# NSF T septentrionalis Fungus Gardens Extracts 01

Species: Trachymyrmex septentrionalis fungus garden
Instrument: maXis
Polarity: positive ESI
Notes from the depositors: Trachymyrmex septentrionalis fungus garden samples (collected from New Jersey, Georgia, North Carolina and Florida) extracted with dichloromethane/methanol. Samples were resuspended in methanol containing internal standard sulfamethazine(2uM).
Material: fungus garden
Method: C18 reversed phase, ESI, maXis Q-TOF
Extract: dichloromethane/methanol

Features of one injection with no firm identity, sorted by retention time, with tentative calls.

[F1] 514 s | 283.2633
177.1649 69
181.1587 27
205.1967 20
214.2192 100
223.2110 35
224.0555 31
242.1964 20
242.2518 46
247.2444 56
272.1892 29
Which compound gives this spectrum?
Best ion formula, uncertain: C18H35O2+. A better scan would help confirm this. Much of the strong signal is not assigned to this ion.

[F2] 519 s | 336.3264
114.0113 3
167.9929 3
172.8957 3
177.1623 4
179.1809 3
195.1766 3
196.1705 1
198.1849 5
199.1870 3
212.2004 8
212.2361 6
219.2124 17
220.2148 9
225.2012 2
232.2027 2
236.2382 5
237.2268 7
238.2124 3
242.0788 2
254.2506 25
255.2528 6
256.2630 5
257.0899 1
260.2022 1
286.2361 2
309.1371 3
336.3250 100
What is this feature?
Composition C22H42NO+; not identified further. A better scan would help confirm this.

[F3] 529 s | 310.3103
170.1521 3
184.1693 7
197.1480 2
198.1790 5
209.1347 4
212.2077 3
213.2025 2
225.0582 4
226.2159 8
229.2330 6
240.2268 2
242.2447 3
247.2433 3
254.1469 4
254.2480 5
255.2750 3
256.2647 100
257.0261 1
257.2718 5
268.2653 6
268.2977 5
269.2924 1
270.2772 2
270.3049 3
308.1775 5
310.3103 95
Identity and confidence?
Best ion formula, uncertain: C20H40NO+. A better scan would help confirm this.

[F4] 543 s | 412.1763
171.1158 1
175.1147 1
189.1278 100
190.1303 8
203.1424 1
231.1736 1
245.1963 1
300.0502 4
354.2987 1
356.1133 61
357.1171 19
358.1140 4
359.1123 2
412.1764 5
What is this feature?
Likely metal adduct ion. Estimated probability 0.54.

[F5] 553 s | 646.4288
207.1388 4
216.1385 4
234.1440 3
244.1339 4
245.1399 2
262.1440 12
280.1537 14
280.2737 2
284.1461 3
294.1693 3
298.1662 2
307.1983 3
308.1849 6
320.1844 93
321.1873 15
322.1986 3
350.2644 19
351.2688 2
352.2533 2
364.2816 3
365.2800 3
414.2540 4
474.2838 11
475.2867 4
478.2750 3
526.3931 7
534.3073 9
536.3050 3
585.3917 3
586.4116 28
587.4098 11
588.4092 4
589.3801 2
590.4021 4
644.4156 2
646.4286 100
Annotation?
C35H61NNaO8+; most likely C35H61NO8 as [M+Na]+. No structure assigned. A better scan would help confirm this. Estimated probability 0.74.
Peak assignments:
- m/z 244.1339 C15H18NO2+
- m/z 262.1440 C15H20NO3+
- m/z 280.1537 C15H22NO4+
- m/z 308.1849 C17H26NO4+
- m/z 474.2838 C25H41NNaO6+
- m/z 586.4116 C35H56NO6+ loss of H5NaO2
- m/z 646.4286 C35H61NNaO8+ (precursor)

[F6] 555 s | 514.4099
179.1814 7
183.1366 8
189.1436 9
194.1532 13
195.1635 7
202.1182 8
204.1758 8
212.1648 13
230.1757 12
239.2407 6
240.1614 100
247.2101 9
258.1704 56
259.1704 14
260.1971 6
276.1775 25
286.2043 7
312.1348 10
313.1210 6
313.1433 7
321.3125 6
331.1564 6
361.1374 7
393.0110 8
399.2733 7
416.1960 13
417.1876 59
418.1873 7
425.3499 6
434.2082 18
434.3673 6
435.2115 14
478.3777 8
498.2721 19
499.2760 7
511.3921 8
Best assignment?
Best ion formula, uncertain: C29H56NO6+.

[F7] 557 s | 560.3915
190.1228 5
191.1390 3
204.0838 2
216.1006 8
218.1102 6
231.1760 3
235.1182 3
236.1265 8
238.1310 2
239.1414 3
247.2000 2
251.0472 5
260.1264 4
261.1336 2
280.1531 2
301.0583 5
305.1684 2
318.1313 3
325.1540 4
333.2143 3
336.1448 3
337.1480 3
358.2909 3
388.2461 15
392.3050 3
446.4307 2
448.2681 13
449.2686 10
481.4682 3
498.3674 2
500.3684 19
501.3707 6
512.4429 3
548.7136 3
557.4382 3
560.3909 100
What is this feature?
Best ion formula, uncertain: C31H55NNaO6+. Estimated probability 0.54.
Peak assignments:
- m/z 190.1228 C12H16NO+
- m/z 204.0838 C6H15NNaO5+
- m/z 235.1182 C10H19O6+
- m/z 236.1265 C11H19NNaO3+
- m/z 239.1414 C15H20NaO+
- m/z 260.1264 C13H19NNaO3+
- m/z 261.1336 C12H21O6+
- m/z 280.1531 C15H22NO4+
- m/z 318.1313 C15H21NNaO5+
- m/z 337.1480 C15H24NNaO6+•
- m/z 388.2461 C21H35NNaO4+
- m/z 448.2681 C23H39NNaO6+
- m/z 498.3674 C30H51NaO4+•
- m/z 500.3684 C29H51NNaO4+ loss of C2H4O2
- m/z 560.3909 C31H55NNaO6+ (precursor)

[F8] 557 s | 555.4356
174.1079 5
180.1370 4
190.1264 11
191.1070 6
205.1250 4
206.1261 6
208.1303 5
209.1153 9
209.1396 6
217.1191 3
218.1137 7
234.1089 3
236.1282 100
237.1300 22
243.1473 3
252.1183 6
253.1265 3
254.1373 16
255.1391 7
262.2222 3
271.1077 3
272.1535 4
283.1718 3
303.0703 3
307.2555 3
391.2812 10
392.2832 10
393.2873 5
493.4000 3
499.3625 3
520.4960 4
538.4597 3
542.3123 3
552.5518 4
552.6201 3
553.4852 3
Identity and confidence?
C31H59N2O6+; most likely C31H55NO6 as [M+NH4]+. No structure assigned. Another ion of the same compound would help confirm this. Estimated probability 0.78.
Peak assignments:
- m/z 191.1070 C12H15O2+
- m/z 236.1282 C13H18NO3+
- m/z 254.1373 C13H20NO4+
- m/z 391.2812 C19H39N2O6+

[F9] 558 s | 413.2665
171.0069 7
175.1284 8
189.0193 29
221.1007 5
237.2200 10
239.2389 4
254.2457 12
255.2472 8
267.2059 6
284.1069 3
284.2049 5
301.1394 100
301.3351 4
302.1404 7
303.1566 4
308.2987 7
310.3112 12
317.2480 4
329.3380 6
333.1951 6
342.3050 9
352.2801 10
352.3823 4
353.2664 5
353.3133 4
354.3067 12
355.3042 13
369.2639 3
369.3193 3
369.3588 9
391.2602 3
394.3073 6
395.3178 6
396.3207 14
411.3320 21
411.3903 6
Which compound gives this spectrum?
[M+Na]+ of C24H38O4; a weak lead is Dioctyl Phthalate, CCCCCCCCOC(=O)c1ccccc1C(=O)OCCCCCCCC or something close to it.

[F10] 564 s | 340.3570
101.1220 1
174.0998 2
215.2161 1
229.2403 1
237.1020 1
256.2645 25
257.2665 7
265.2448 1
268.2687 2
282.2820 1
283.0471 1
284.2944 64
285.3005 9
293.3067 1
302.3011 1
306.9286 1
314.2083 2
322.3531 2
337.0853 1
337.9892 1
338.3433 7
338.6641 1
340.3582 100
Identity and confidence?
Best ion formula, uncertain: C22H46NO+. The call may need more than this one scan. Estimated probability 0.57.
Peak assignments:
- m/z 256.2645 C16H34NO+ loss of C6H12
- m/z 284.2944 C18H38NO+ loss of C4H8
- m/z 340.3582 C22H46NO+ (precursor)

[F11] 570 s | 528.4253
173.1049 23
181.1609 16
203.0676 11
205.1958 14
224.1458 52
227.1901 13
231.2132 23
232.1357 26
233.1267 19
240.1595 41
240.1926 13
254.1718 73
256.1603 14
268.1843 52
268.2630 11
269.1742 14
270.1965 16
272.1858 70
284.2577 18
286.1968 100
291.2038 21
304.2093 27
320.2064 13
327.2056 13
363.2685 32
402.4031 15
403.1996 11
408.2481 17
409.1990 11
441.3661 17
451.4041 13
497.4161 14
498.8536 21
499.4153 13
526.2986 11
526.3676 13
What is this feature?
Best ion formula, uncertain: C30H58NO6+. Much of the strong signal is not assigned to this ion.

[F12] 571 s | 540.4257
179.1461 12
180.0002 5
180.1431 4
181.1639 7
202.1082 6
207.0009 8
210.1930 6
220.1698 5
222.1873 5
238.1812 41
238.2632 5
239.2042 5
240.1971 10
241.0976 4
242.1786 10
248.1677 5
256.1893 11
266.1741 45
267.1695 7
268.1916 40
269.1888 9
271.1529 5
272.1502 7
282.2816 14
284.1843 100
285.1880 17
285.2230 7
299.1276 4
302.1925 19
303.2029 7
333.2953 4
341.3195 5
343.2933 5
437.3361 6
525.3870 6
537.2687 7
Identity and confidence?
Best ion formula, uncertain: C31H58NO6+. Estimated probability 0.73.
Peak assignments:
- m/z 202.1082 C9H16NO4+
- m/z 220.1698 C14H22NO+
- m/z 256.1893 C14H26NO3+
- m/z 266.1741 C15H24NO3+
- m/z 268.1916 C15H26NO3+
- m/z 269.1888 C19H25O+
- m/z 271.1529 C14H23O5+
- m/z 272.1502 C13H22NO5+
- m/z 284.1843 C15H26NO4+

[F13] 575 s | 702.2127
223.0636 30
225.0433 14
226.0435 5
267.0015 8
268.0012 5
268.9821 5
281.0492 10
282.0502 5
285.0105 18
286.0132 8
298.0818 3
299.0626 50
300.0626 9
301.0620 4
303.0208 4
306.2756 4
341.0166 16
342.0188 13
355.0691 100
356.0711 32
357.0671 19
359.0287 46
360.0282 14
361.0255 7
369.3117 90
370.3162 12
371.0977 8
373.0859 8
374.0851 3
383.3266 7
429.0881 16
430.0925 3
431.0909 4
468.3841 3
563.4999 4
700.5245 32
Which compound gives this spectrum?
Likely siloxane background ion. Estimated probability 0.95.

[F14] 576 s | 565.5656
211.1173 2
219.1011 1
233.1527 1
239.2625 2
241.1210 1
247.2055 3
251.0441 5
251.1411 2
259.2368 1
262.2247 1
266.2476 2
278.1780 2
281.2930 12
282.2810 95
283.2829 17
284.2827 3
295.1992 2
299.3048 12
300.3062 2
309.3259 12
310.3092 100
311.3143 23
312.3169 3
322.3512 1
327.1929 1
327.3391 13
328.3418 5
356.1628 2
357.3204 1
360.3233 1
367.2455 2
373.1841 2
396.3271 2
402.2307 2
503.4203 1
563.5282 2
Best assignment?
Composition C36H73N2O2+; not identified further. A better scan would help confirm this.

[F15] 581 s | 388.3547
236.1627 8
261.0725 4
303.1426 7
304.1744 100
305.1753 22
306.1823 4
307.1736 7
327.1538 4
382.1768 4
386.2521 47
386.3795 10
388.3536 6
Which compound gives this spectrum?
Best ion formula, uncertain: C26H46NO+. A better scan would help confirm this. Much of the strong signal is not assigned to this ion.

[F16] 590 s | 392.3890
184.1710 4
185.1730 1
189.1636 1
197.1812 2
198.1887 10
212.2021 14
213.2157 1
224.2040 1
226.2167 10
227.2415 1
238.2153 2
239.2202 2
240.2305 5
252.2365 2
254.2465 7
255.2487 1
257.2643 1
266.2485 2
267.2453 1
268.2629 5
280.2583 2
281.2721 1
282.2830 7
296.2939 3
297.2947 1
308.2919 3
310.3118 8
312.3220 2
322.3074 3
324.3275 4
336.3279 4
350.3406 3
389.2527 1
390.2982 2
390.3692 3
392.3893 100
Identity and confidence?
Best ion formula, uncertain: C26H50NO+.
